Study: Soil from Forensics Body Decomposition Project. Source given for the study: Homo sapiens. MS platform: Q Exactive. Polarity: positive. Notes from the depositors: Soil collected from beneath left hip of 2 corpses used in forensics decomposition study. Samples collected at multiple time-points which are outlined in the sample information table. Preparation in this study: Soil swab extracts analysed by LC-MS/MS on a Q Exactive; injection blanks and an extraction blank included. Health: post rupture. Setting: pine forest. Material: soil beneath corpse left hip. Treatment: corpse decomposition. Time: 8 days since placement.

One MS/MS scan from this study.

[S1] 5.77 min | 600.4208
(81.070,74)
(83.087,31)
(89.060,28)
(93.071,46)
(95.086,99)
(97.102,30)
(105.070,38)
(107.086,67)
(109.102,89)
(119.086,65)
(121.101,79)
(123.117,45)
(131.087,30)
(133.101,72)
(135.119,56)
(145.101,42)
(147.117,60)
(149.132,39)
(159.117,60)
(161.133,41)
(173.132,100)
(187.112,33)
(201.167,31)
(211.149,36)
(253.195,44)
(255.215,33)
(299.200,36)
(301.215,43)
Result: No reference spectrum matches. Formula: undetermined. Small ions: 173.132 C13H17+, 161.133 C12H17+, 159.117 C12H15+, 149.132 C11H17+, 147.117 C11H15+, 145.101 C11H13+, 133.101 C10H13+, 123.117 C9H15+, 119.086 C9H11+, 109.102 C8H13+, 107.086 C8H11+, 105.070 C8H9+, 97.102 C7H13+, 95.086 C7H11+, 89.060 C4H9O2+, 81.070 C6H9+.
